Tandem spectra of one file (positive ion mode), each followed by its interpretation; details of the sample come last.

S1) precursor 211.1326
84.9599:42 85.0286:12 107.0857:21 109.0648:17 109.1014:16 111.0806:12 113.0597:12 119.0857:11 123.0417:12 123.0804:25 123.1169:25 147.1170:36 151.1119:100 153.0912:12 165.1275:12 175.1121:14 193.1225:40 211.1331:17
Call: C12H19O3+; most likely C12H18O3 as [M+H]+. No structure assigned. (p = 0.82).
Assigned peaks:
  85.0286 C4H5O2+
  107.0857 C8H11+
  109.0648 C7H9O+
  109.1014 C8H13+
  111.0806 C7H11O+
  113.0597 C6H9O2+ (C6H10O lost)
  119.0857 C9H11+ (C3H8O3 lost)
  123.0804 C8H11O+ (C4H8O2 lost)
  123.1169 C9H15+ (C3H4O3 lost)
  147.1170 C11H15+ (CH2O2 + H2O lost)
  151.1119 C10H15O+ (C2H4O2 lost)
  153.0912 C9H13O2+ (C3H6O lost)
  165.1275 C11H17O+ (CH2O2 lost)
  175.1121 C12H15O+ (2 H2O lost)
  193.1225 C12H17O2+ (H2O lost)
  211.1331 precursor

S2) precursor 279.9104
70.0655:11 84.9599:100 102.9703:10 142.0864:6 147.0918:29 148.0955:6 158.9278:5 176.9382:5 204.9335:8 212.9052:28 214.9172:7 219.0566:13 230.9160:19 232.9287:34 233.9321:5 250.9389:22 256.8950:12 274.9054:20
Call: Reads as inorganic or metal-containing ion. (p = 0.80).

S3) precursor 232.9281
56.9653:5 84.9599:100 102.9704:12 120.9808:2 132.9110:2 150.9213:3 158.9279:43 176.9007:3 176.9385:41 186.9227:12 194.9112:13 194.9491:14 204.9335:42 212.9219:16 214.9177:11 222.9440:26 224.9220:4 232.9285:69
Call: Reads as inorganic or metal-containing ion. (p = 0.80).

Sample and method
MS platform: Q Exactive
Preparation in this study: Chemical standards in a well plate, analysed on a Q Exactive in positive mode.
Method: Q Exactive, positive mode
Run type: standard
Project: MSMS-Chooser - GNPS00001
